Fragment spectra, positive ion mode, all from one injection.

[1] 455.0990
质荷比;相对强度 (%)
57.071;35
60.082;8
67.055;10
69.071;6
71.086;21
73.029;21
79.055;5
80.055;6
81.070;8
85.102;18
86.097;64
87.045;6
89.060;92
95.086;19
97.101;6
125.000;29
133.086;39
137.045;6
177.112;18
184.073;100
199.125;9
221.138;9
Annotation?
Small ions: 97.101 C7H13+, 95.086 C7H11+, 89.060 C4H9O2+, 87.045 C4H7O2+, 86.097 C5H12N+, 85.102 C6H13+, 81.070 C6H9+, 79.055 C6H7+, 73.029 C3H5O2+, 71.086 C5H11+, 69.071 C5H9+, 67.055 C5H7+, 60.082 C3H10N+, 57.071 C4H9+. tR 8.0 min.

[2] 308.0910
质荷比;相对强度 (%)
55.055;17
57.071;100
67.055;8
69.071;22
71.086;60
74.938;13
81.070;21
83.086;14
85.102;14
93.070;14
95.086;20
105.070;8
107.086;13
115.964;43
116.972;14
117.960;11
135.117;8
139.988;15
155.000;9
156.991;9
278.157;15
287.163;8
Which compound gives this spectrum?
Small ions: 107.086 C8H11+, 105.070 C8H9+, 95.086 C7H11+, 93.070 C7H9+, 85.102 C6H13+, 83.086 C6H11+, 81.070 C6H9+, 71.086 C5H11+, 69.071 C5H9+, 67.055 C5H7+, 57.071 C4H9+, 55.055 C4H7+. tR 8.1 min.

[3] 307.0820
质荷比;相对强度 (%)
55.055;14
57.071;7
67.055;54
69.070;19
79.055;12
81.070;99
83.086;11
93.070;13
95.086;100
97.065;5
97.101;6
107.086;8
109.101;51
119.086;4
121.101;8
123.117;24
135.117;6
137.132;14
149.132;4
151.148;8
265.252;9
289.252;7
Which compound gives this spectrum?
Tentative formulas, best first: C15H15O7+ (score 0.60, explains 86%). Under C15H15O7+: assigned ions: 107.086 C8H11+, 97.065 C6H9O+, 95.086 C7H11+, 93.070 C7H9+, 81.070 C6H9+, 79.055 C6H7+, 69.070 C5H9+, 67.055 C5H7+, 57.071 C4H9+, 55.055 C4H7+. tR 8.2 min.

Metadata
Organism: Papio
MS platform: Q Exactive
Study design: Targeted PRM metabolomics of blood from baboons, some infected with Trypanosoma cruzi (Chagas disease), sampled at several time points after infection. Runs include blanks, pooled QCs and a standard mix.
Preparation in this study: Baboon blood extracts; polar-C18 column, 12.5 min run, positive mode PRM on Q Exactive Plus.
Material: blood
Method: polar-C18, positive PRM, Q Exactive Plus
Data set: Massive UTEP BB Pos PRM 04192019
